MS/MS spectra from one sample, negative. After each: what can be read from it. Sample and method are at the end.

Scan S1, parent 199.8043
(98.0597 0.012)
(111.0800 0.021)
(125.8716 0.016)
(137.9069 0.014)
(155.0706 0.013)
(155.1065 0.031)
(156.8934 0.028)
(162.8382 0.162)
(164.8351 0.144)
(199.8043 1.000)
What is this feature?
Reads as inorganic or metal-containing ion. This scan alone may not settle the call. Estimated probability 0.78. Observed at 37.9 min. Energy setting: 21.5.

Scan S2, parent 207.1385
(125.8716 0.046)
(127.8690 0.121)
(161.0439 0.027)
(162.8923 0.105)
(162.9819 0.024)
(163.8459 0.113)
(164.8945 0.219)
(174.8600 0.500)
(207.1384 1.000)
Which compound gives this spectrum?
Ion formula C13H19O2-; adduct and structure open. Possibly formed in the source. The spectrum may be mixed. Observed at 37.9 min. Energy setting: 21.5.

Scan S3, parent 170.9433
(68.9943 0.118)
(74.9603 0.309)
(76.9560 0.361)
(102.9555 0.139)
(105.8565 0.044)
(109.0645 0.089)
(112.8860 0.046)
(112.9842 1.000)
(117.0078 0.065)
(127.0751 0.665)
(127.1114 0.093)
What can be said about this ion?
Reads as inorganic or metal-containing ion. Estimated probability 0.80. The spectrum may be mixed. Observed at 37.8 min. Energy setting: 21.5.

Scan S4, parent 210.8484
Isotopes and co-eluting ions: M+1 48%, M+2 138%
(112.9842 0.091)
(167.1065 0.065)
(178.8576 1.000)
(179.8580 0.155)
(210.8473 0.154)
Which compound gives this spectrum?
Reads as inorganic or metal-containing ion. Estimated probability 0.80. Observed at 37.9 min. Energy setting: 21.5.

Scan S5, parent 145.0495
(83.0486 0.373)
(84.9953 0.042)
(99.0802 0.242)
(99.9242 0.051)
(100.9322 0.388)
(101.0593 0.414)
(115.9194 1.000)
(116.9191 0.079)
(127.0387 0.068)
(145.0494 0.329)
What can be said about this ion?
Reads as inorganic or metal-containing ion. This scan alone may not settle the call. Estimated probability 0.78. The spectrum may be mixed. Observed at 37.9 min. Energy setting: 21.5.

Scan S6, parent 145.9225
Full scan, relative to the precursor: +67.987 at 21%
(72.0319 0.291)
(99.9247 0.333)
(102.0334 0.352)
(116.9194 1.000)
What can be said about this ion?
Reads as inorganic or metal-containing ion. Estimated probability 0.80. Observed at 37.8 min. Energy setting: 21.5.

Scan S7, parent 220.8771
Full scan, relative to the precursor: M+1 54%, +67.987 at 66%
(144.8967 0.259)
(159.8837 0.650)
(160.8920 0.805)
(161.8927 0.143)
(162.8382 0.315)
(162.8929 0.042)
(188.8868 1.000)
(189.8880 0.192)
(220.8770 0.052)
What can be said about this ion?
Reads as inorganic or metal-containing ion. Estimated probability 0.80. Observed at 37.9 min. Energy setting: 21.5.

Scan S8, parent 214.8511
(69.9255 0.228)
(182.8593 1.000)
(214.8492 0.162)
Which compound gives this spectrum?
Reads as inorganic or metal-containing ion. This scan alone may not settle the call. Estimated probability 0.78. The spectrum may be mixed. Observed at 37.8 min. Energy setting: 21.5.

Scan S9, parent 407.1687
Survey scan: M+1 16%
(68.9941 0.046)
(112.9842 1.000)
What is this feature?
Ion formula C19H26F3O6-; adduct and structure open. Another ion of the same compound would help confirm this. Observed at 37.9 min. Energy setting: 21.5.

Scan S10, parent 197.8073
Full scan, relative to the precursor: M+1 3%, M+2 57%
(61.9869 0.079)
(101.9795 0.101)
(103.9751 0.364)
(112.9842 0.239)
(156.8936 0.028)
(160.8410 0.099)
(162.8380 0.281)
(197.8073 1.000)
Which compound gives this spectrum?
Reads as inorganic or metal-containing ion. Estimated probability 0.80. Observed at 37.8 min. Energy setting: 21.5.

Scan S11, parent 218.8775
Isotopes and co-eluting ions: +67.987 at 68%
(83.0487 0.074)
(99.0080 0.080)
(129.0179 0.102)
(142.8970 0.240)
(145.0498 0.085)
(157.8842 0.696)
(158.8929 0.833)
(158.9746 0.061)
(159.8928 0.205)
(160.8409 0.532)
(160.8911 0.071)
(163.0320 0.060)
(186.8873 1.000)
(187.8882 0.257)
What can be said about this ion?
Reads as inorganic or metal-containing ion. Estimated probability 0.80. Observed at 37.9 min. Energy setting: 21.5.

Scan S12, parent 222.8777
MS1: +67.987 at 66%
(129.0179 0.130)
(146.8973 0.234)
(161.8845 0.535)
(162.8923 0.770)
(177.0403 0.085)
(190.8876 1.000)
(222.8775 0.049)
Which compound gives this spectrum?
Reads as inorganic or metal-containing ion. Estimated probability 0.80. Observed at 37.9 min. Energy setting: 21.5.

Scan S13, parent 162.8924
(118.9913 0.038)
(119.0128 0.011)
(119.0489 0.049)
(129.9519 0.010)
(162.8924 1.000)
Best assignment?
Reads as inorganic or metal-containing ion. This scan alone may not settle the call. Estimated probability 0.78. Observed at 37.8 min. Energy setting: 21.5.

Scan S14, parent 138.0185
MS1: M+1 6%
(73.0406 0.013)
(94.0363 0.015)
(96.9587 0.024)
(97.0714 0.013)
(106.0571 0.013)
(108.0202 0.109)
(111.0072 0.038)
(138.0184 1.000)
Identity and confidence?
Reads as inorganic or metal-containing ion. This scan alone may not settle the call. Estimated probability 0.78. Observed at 37.9 min. Energy setting: 21.5.

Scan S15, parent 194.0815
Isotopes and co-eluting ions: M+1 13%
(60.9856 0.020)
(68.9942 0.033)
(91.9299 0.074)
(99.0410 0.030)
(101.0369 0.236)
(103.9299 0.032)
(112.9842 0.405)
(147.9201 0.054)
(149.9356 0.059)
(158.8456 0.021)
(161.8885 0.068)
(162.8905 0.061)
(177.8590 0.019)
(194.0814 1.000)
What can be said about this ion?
Reads as inorganic or metal-containing ion. This scan alone may not settle the call. Estimated probability 0.78. Observed at 37.9 min. Energy setting: 21.5.

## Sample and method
Source: Solanum lycopersicum
MS platform: Thermo Q Exactive Plus Orbitrap
Preparation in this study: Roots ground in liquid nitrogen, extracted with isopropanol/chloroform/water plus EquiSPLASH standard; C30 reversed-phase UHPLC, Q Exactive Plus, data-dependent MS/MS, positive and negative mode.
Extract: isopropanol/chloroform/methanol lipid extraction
Method: C30 reversed phase, negative mode
Strain: Moneymaker
Material: roots
Treatment: control (no waterlogging)
Dataset: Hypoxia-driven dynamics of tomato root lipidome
